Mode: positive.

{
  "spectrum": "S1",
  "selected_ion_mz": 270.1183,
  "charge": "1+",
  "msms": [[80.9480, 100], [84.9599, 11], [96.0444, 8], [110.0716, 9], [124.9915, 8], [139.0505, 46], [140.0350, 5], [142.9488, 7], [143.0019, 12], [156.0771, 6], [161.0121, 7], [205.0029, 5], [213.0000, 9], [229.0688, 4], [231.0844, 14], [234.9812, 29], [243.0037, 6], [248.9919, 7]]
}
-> Low-mass fragments fit 156.0771 C6H10N3O2+, 139.0505 C6H7N2O2+, 110.0716 C5H8N3+. Eluted at 0.3 min.

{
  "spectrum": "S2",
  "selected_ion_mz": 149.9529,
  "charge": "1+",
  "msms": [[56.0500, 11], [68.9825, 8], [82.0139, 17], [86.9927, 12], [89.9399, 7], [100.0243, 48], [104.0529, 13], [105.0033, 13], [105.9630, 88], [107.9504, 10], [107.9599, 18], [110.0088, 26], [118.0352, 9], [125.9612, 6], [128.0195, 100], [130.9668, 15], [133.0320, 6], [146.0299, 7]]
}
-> Neutral losses: CO2 to 105.9630. Eluted at 0.4 min.

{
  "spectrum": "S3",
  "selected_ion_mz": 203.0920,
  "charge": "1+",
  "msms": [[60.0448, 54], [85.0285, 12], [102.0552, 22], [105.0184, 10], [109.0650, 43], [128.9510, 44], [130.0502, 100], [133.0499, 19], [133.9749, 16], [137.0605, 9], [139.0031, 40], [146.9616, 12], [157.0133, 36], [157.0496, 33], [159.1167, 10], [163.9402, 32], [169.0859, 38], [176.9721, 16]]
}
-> Tentative composition C9H15O5+. This ion alone may not settle the call. Much of the strong signal is not assigned to this ion. Eluted at 2.6 min.

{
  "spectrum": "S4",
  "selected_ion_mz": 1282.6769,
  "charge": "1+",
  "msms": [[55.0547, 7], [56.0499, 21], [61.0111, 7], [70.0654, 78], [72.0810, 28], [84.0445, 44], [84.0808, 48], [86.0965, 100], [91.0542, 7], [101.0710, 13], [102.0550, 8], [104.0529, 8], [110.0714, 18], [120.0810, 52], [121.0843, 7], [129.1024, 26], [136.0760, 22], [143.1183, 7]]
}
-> Low-mass fragments fit 143.1183 C7H15N2O+, 136.0760 C8H10NO+, 129.1024 C6H13N2O+, 120.0810 C8H10N+, 110.0714 C5H8N3+, 102.0550 C4H8NO2+, 101.0710 C4H9N2O+, 91.0542 C7H7+, 86.0965 C5H12N+, 84.0808 C5H10N+, 84.0445 C4H6NO+, 72.0810 C4H10N+, 70.0654 C4H8N+, 56.0499 C3H6N+, 55.0547 C4H7+. Often a marker: 136.0760 (tyrosine immonium), 120.0810 (phenylalanine immonium), 110.0714 (histidine immonium); isomers are possible. Eluted at 3.8 min.

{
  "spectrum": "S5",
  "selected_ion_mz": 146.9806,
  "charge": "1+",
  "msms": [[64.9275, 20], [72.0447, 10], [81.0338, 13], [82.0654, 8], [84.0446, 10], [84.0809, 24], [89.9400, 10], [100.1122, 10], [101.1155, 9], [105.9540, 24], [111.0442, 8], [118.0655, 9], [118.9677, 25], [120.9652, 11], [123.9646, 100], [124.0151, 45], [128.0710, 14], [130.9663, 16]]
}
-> Reads as inorganic or metal-containing ion. A better scan would help confirm this. Eluted at 4.4 min.

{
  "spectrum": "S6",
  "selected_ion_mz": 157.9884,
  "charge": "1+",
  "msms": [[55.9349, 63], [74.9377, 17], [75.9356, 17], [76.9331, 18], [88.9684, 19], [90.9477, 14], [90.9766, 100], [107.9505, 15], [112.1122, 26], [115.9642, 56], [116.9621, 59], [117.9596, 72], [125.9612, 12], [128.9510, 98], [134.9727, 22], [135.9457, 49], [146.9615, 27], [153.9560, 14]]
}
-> Reads as inorganic or metal-containing ion. Eluted at 8.3 min.

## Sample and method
Organism or sample type: Homo sapiens
Acquired on: Q Exactive
Study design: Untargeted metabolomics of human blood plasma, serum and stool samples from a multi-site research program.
Study: U19 BEAM-Wake Forest Metabolomic Samples
